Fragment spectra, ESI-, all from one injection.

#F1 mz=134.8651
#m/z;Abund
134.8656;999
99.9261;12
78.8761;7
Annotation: Likely inorganic or metal-containing ion. A better scan would help confirm this. Confidence 0.78. Eluted at 6.5 min. CE 77.

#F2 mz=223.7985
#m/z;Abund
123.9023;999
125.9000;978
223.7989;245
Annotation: Likely inorganic or metal-containing ion. A better scan would help confirm this. Confidence 0.78. Eluted at 6.5 min. CE 77.

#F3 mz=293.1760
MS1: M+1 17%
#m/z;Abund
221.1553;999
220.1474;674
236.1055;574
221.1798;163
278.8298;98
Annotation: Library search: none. Tentative formulas, best first: C17H25O4- (score 0.88, explains 78%). The first would be C15H22O2 as [M+CH3COO]-. Eluted at 6.5 min. CE 77.

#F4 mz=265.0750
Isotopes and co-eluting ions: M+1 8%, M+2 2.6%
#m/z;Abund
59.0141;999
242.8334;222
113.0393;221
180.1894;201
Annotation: Best ion formula, uncertain: C10H17O6S-. A better scan would help confirm this. Confidence 0.72. Eluted at 6.5 min. CE 77.

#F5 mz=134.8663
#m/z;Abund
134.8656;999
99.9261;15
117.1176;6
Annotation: Likely inorganic or metal-containing ion. A better scan would help confirm this. Confidence 0.76. Eluted at 6.6 min. CE 77.

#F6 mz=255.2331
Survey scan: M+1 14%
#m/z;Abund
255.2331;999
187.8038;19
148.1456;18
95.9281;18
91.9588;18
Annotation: Composition C16H31O2-; not identified further. Eluted at 6.6 min. CE 77.

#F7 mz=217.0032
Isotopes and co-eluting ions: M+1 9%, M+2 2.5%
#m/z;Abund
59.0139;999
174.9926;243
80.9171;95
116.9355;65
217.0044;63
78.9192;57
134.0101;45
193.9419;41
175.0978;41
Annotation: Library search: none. Tentative formulas, best first: C4H11O6P2- (score 0.30, explains 51%). Losses from the precursor: C2H2O to 174.9926. Eluted at 6.6 min. CE 77.

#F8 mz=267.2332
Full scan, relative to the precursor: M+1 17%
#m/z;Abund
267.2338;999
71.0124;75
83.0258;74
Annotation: Best ion formula, uncertain: C17H31O2-. A better scan would help confirm this. Eluted at 6.6 min. CE 77.

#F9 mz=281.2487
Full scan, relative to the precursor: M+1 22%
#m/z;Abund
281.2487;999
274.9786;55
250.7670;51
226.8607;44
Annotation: Composition C18H33O2-; not identified further. Eluted at 6.6 min. CE 77.

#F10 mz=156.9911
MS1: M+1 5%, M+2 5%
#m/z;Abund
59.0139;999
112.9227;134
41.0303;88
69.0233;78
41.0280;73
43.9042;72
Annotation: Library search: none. No formula scored well. Losses from the precursor: H3PO4 to 59.0139. Eluted at 6.6 min. CE 77.

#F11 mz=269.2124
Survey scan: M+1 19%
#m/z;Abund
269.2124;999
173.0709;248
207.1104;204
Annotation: Best ion formula, uncertain: C16H29O3-. A better scan would help confirm this. Eluted at 6.6 min. CE 77.

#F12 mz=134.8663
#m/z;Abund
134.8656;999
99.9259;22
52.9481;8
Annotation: Likely inorganic or metal-containing ion. A better scan would help confirm this. Confidence 0.74. Eluted at 6.6 min. CE 77.

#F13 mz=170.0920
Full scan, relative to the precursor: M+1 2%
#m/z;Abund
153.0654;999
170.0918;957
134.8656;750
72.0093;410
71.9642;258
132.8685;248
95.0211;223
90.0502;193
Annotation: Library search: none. No formula scored well. Losses from the precursor: NH3 to 153.0654. Eluted at 6.6 min. CE 77.

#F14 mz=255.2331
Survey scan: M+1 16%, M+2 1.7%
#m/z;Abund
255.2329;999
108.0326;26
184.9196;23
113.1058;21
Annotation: Composition C16H31O2-; not identified further. Eluted at 6.6 min. CE 77.

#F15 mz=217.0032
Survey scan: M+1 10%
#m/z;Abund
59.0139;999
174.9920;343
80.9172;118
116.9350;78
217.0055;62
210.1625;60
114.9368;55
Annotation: Best ion formula, uncertain: C4H9O8S-. Another ion of the same compound would help confirm this. Confidence 0.64. Eluted at 6.6 min. CE 77.

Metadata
Organism: Escherichia coli
Mass spectrometer: Thermo Orbitrap Exploris 240
Strain: clinical isolate
Material: bacterial cell pellet
Time: 2 h
Dose: 4x MIC
Title: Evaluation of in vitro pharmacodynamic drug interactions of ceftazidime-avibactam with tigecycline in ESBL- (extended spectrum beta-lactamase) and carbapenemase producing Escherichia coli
